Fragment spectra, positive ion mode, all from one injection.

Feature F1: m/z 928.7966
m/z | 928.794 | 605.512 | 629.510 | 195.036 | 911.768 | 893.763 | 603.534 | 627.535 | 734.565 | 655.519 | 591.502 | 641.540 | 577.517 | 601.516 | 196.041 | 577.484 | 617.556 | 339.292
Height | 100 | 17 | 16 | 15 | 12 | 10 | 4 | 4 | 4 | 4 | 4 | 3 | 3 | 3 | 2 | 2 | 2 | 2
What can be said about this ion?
Losses from the precursor: NH3 to 911.768, H2O + NH3 to 893.763. Observed at 9.7 min.

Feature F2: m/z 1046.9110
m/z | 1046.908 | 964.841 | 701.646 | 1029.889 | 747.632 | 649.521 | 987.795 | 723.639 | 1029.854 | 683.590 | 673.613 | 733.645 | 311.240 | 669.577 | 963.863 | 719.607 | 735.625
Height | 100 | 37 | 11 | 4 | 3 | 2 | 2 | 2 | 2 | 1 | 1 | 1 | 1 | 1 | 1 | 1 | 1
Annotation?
Best ion formula, uncertain: C68H120NO6+. Likely class: Glycerolipids. Observed at 11.1 min.
Fragment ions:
m/z 649.521 C43H69O4+
m/z 701.646 C46H85O4+
m/z 747.632 C50H83O4+
m/z 964.841 C62H110NO6+ (loss of C6H10)
m/z 1029.889 C68H117O6+ (loss of NH3)
m/z 1046.908 precursor

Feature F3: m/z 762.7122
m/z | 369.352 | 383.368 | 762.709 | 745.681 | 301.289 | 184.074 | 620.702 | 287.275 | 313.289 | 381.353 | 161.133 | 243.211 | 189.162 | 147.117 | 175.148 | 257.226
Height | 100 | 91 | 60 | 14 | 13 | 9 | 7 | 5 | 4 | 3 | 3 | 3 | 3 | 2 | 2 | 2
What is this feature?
A weak lead: CE 25:3, C52H88O2, [M+NH4]+. Observed at 11.5 min.
Fragment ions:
m/z 287.275 C21H35+
m/z 301.289 C22H37+
m/z 313.289 C23H37+
m/z 369.352 C27H45+
m/z 383.368 C28H47+
m/z 762.709 precursor

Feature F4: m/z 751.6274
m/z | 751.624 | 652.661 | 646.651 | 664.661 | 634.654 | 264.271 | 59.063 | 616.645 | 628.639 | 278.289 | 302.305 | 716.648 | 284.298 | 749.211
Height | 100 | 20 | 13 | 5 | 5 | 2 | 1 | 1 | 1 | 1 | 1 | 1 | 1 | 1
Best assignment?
Ion formula C47H84NaO5+; adduct and structure open. This ion alone may not settle the call. Observed at 9.2 min.

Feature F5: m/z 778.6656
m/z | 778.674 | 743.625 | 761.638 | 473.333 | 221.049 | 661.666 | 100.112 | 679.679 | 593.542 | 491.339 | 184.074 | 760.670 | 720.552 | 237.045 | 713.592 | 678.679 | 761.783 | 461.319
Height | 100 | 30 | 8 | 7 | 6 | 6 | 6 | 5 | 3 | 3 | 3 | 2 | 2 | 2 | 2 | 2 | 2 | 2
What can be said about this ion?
Losses from the precursor: NH3 to 761.638. Fragments with one fitting formula: 100.112 C6H14N+. Observed at 9.1 min.

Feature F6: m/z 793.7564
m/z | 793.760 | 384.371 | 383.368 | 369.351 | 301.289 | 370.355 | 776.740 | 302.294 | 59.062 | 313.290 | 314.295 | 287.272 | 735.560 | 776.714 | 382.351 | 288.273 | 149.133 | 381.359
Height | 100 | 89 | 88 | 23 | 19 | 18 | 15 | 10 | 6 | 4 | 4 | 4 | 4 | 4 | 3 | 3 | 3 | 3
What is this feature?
Best ion formula, uncertain: C54H98NO2+. What was isolated is the M+1 isotope of that ion. Observed at 12.2 min.

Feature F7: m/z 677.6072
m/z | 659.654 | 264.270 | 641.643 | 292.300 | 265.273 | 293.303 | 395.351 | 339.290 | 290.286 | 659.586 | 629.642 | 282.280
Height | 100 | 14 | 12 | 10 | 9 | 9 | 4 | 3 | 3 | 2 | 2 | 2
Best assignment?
Best ion formula, uncertain: C43H81O5+. Much of the strong signal is not assigned to this ion. Observed at 9.0 min.

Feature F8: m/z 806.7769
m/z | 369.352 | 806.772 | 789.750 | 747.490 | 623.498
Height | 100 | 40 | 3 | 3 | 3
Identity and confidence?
A weak lead: CE 28:2, C55H96O2, [M+NH4]+. Observed at 12.4 min.
Fragment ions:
m/z 369.352 C27H45+
m/z 806.772 precursor

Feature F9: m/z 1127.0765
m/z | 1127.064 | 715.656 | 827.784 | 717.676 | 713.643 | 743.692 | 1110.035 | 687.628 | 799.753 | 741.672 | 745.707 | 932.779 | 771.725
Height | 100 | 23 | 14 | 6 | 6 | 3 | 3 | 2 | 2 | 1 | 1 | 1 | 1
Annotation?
Best ion formula, uncertain: C73H140NO6+. Observed at 13.1 min.
Fragment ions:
m/z 687.628 C45H83O4+
m/z 713.643 C47H85O4+
m/z 717.676 C47H89O4+
m/z 741.672 C49H89O4+
m/z 743.692 C49H91O4+
m/z 745.707 C49H93O4+
m/z 799.753 C53H99O4+
m/z 827.784 C55H103O4+
m/z 1127.064 precursor

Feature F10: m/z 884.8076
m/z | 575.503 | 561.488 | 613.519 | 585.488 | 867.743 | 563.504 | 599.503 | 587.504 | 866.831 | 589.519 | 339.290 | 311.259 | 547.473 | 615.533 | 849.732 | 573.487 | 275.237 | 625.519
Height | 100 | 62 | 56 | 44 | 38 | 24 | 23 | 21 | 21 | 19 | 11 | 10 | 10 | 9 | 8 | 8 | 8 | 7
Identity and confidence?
Best ion formula, uncertain: C57H106NO5+. Observed at 10.2 min.
Fragment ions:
m/z 275.237 C19H31O+
m/z 311.259 C19H35O3+
m/z 339.290 C21H39O3+
m/z 547.473 C35H63O4+
m/z 561.488 C36H65O4+
m/z 563.504 C36H67O4+
m/z 573.487 C37H65O4+
m/z 575.503 C37H67O4+
m/z 585.488 C38H65O4+
m/z 587.504 C38H67O4+
m/z 589.519 C38H69O4+
m/z 599.503 C39H67O4+
m/z 613.519 C40H69O4+
m/z 615.533 C40H71O4+

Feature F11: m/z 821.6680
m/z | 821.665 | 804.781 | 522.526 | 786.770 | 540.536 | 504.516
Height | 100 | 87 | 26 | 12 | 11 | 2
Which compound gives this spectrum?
Ion formula C51H90NaO6+; adduct and structure open. This ion alone may not settle the call. Observed at 9.8 min.

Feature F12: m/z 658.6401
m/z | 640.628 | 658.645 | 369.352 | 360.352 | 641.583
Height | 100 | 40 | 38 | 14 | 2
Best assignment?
Tentative formulas, best first: C40H84NO5+ (score 0.30, explains 45%). Losses from the precursor: H2O to 640.628. Observed at 9.3 min.

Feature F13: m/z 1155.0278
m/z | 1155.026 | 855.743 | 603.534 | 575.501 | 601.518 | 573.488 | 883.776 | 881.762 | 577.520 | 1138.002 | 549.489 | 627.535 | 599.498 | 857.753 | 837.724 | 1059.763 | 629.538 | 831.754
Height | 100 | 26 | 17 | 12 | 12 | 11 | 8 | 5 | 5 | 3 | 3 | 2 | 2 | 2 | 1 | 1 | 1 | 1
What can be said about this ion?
Tentatively CCCCCC=CCC=CCCCCCCCC(=O)OCC(COC(=O)CCCCCCCC=CCC=CCCCCC)OC(=O)CCCC(CCCCCCCCCCCCC)OC(=O)CCCCCCCCCCCCCCC or a related isomer (C73H132O8, [M+NH4]+). Observed at 11.2 min.

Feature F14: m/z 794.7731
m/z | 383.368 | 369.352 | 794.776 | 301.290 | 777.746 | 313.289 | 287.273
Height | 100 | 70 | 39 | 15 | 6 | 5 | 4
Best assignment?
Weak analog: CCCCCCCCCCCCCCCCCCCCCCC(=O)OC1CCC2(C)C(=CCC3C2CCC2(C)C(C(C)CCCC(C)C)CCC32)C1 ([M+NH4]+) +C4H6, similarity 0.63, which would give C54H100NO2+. Observed at 12.7 min.

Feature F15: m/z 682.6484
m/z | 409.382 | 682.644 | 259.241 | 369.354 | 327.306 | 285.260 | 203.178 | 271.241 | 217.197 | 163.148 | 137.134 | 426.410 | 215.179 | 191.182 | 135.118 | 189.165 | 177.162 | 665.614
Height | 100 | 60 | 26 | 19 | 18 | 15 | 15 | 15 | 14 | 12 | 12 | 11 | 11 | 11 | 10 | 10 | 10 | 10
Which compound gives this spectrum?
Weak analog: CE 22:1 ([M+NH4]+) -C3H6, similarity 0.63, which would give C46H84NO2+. Tentative formulas, best first: C46H84NO2+ (score 0.72, explains 87%). Top candidate: [M+NH4]+ of C46H80O2. Assuming C46H84NO2+: fragments: 426.410 C30H52N+, 409.382 C30H49+, 369.354 C27H45+, 327.306 C24H39+, 285.260 C21H33+, 271.241 C20H31+, 259.241 C19H31+, 217.197 C16H25+, 215.179 C16H23+, 189.165 C14H21+, 163.148 C12H19+, 137.134 C10H17+, 135.118 C10H15+. Observed at 10.2 min.

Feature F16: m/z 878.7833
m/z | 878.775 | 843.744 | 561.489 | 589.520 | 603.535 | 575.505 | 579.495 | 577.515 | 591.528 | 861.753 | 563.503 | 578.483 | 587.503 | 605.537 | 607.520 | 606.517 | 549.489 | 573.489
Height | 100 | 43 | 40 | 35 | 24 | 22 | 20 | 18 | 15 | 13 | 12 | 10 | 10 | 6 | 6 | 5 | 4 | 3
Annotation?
Best ion formula, uncertain: C54H104NO7+. Observed at 9.4 min.
Fragment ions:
m/z 549.489 C35H65O4+
m/z 561.489 C36H65O4+
m/z 563.503 C36H67O4+
m/z 575.505 C37H67O4+
m/z 578.483 C35H64NO5+
m/z 589.520 C38H69O4+
m/z 603.535 C39H71O4+
m/z 843.744 C54H99O6+ (loss of H2O + NH3)
m/z 861.753 C54H101O7+ (loss of NH3)
m/z 878.775 precursor

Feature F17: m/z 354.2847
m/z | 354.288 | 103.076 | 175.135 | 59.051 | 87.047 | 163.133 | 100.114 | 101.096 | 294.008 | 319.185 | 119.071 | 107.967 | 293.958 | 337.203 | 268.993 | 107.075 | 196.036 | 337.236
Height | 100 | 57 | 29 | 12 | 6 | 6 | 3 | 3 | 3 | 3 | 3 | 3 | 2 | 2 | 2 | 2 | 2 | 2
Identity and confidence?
Likely formula C17H36O6 ([M+NH4]+, ion C17H40NO6+). Likely class: Organooxygen compounds. Observed at 12.4 min.
Possible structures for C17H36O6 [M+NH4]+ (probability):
0.45 CCCCOCCOCCOCOCCOCCOCCCC
0.55 not listed
Fragment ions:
m/z 101.096 C6H13O+
m/z 103.076 C5H11O2+
m/z 119.071 C5H11O3+
m/z 163.133 C8H19O3+ (loss of C9H21NO3)
m/z 175.135 C9H19O3+ (loss of C8H21NO3)
m/z 354.288 precursor

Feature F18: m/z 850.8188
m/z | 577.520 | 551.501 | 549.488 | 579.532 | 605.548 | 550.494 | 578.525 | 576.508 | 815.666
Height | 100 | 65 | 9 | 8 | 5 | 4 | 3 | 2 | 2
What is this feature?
Best ion formula, uncertain: C54H108NO5+. Observed at 13.0 min.

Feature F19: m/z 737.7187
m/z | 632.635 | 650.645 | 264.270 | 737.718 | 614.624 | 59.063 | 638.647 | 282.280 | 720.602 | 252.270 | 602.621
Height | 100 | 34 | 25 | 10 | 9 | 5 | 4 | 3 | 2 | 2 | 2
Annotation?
Tentative formulas, best first: C46H93N2O4+ (score 0.14, explains 75%). Observed at 9.0 min.

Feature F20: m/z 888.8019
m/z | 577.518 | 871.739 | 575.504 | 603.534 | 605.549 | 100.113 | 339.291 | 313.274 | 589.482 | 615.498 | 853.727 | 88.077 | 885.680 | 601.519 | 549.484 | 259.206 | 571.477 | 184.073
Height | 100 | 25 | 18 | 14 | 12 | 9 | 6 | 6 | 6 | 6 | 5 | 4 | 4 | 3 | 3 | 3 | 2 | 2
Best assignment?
Likely formula C56H102O6 ([M+NH4]+, ion C56H106NO6+). Observed at 10.0 min.
Fragment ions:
m/z 313.274 C19H37O3+
m/z 339.291 C21H39O3+
m/z 575.504 C37H67O4+
m/z 577.518 C37H69O4+
m/z 589.482 C37H65O5+
m/z 603.534 C39H71O4+
m/z 605.549 C39H73O4+

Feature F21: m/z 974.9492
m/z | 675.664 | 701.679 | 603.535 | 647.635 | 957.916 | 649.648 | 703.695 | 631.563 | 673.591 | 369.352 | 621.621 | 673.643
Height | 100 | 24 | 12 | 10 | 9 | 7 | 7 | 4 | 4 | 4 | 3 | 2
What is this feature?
Best ion formula, uncertain: C63H124NO5+. Observed at 12.2 min.
Fragment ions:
m/z 647.635 C43H83O3+
m/z 649.648 C43H85O3+
m/z 675.664 C45H87O3+
m/z 701.679 C47H89O3+
m/z 703.695 C47H91O3+
m/z 957.916 C63H121O5+ (loss of NH3)

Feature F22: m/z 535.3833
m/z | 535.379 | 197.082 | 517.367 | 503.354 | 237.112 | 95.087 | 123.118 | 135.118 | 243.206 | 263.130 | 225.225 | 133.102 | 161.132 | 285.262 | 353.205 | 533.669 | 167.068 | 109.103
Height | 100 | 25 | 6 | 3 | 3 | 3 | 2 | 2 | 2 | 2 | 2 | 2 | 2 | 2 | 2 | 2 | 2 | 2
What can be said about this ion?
Fragments with one fitting formula: 135.118 C10H15+, 133.102 C10H13+, 123.118 C9H15+, 109.103 C8H13+, 95.087 C7H11+. Observed at 10.0 min.

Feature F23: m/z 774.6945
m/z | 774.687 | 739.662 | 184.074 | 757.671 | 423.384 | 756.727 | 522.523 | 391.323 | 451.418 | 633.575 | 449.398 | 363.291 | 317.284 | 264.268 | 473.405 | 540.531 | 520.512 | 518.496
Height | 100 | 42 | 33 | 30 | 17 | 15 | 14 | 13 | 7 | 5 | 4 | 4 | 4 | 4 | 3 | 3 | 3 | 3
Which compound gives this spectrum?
Losses from the precursor: NH3 to 757.671, H2O + NH3 to 739.662. Observed at 9.5 min.

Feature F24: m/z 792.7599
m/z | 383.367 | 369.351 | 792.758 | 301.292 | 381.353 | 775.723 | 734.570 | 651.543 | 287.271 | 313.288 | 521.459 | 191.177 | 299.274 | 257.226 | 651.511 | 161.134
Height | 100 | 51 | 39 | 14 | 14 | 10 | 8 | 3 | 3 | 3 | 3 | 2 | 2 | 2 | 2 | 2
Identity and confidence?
Likely formula C54H94O2 ([M+NH4]+, ion C54H98NO2+). Likely class: Steroids and steroid derivatives. Observed at 12.2 min.
Possible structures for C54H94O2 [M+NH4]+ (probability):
0.10 CCCCCCCC=CCC=CCCCCCCCCCCCCCC(=O)OC1CCC2(C)C(=CCC3C2CCC2(C)C(C(C)CCC(C)C(C)C)CCC32)C1 (in silico)
0.90 not listed
Fragment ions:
m/z 369.351 C27H45+
m/z 381.353 C28H45+
m/z 383.367 C28H47+
m/z 792.758 precursor

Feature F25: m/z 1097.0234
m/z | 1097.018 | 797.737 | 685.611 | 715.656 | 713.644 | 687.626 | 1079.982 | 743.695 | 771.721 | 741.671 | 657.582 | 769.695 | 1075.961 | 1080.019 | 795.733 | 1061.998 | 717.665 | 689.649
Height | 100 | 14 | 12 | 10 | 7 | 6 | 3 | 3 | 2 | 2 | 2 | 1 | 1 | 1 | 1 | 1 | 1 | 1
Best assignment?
Best ion formula, uncertain: C71H134NO6+. Observed at 12.3 min.
Fragment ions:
m/z 657.582 C43H77O4+
m/z 685.611 C45H81O4+
m/z 687.626 C45H83O4+
m/z 689.649 C45H85O4+
m/z 713.644 C47H85O4+
m/z 715.656 C47H87O4+
m/z 743.695 C49H91O4+
m/z 771.721 C51H95O4+
m/z 797.737 C53H97O4+
m/z 1097.018 precursor

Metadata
Sample origin: Homo sapiens
Strain: HepG2
Method: positive mode QTOF
Material: cultured liver cells
Study: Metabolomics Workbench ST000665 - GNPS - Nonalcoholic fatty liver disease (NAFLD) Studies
